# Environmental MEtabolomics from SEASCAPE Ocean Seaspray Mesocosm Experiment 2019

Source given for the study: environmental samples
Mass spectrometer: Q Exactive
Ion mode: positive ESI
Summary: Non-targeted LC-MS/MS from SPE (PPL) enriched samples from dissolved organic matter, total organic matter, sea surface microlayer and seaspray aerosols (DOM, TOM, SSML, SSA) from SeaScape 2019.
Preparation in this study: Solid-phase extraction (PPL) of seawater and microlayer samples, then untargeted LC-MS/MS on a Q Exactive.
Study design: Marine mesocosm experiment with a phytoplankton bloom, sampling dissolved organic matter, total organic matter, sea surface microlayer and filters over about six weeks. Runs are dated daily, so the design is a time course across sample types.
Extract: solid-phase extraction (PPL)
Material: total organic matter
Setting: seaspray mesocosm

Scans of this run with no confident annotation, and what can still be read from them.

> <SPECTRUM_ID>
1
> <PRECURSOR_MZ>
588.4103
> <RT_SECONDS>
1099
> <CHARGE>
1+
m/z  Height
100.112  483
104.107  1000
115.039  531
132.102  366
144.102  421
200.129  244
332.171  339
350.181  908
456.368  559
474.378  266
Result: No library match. No formula scored well. Precursor loses C5H8O4 to 456.368. By mass alone: 144.102 C7H14NO2+, 132.102 C6H14NO2+, 115.039 C5H7O3+, 104.107 C5H14NO+, 100.112 C6H14N+.

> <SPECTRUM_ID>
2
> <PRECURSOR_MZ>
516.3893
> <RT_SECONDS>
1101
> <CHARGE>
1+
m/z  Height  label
86.096  34
104.107  1000  C5H14NO+
105.110  44
132.102  269  C6H14NO2+
516.389  247  precursor
Result: [M+H]+ of C28H53NO7; a weak lead is LDGCC 18:1, CCCCCCCCC=CCCCCCCCC(=O)OCC(O)COC(OCC[N+](C)(C)C)C(=O)[O-] or something close to it.
Candidates for C28H53NO7 [M+H]+, with the chance of each: LDGCC 18:1, CCCCCCCCC=CCCCCCCCC(=O)OCC(O)COC(OCC[N+](C)(C)C)C(=O)[O-], p=0.63; not listed, p=0.37

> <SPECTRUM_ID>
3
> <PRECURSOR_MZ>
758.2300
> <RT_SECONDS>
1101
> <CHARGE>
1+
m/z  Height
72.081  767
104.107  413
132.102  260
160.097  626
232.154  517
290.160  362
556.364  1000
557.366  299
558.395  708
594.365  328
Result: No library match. No formula scored well. By mass alone: 160.097 C7H14NO3+, 132.102 C6H14NO2+, 104.107 C5H14NO+, 72.081 C4H10N+.
